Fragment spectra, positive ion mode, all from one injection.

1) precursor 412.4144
81.0693 63 C6H9+
117.0678 54
123.0694 48
174.1852 103 C10H24NO+
202.2190 135
212.2410 159
228.2122 48
230.2472 592 C14H32NO+
230.7336 51
231.2434 81
394.4090 76
409.3513 82
410.3514 115
412.4164 999 precursor
Annotation?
Ion formula probably C26H54NO2+. Elutes at 9.0 min.

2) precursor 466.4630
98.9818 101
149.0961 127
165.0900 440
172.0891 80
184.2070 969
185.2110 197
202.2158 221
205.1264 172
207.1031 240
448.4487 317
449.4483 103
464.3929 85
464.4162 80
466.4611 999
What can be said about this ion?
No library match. No formula scored well. By mass alone: 149.0961 C10H13O+. Elutes at 9.2 min.

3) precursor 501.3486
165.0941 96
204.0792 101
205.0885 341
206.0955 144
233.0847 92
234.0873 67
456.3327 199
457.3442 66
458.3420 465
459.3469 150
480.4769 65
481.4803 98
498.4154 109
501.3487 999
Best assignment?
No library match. No formula scored well. Neutral losses: HNCO to 458.3420. Elutes at 9.2 min.

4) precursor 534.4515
101.0706 196
165.0893 182
205.1201 40
207.1016 673 C12H15O3+
208.1054 68
247.1321 171 C15H19O3+
248.1362 41
262.2529 105 C18H32N+
367.3566 52 C24H47O2+
471.3839 999 C31H51O3+ (loss of C2H9NO)
472.3883 244
473.3896 75
518.4901 81
534.4544 127 precursor
What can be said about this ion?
Ion formula probably C33H60NO4+. Elutes at 9.3 min.

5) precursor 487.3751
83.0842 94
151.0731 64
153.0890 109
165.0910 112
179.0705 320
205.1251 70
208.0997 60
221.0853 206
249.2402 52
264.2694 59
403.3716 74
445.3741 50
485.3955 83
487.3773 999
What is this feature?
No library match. No formula scored well. By mass alone: 165.0910 C10H13O2+. Elutes at 9.5 min.

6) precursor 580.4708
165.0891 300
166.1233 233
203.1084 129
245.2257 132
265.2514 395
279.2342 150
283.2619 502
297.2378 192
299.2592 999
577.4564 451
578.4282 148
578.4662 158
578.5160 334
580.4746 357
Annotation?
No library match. No formula scored well. Elutes at 9.5 min.

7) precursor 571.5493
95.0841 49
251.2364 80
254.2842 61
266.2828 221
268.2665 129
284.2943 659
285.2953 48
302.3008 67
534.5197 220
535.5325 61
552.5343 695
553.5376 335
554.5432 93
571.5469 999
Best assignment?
Tentatively the lipid Cer 35:0;O3 (C35H71NO4, [M+H]+). The selected precursor is its M+1 isotope peak. Elutes at 9.7 min.

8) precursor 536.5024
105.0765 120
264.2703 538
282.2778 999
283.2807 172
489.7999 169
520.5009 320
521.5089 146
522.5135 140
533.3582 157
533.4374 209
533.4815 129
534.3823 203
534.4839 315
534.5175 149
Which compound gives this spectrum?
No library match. No formula scored well. Elutes at 10.1 min.

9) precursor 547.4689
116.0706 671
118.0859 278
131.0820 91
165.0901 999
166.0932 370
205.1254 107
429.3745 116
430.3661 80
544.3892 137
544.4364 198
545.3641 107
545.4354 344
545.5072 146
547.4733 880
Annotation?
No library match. No formula scored well. By mass alone: 118.0859 C5H12NO2+, 116.0706 C5H10NO2+. Elutes at 10.5 min.

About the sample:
Organism: Homo sapiens
Acquired on: maXis impact HD
Sample: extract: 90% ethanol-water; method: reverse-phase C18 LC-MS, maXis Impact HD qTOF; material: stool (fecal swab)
Dataset: American Gut Phase 1 - Metabolomics
Keywords: human, stool, fecal, metabolome
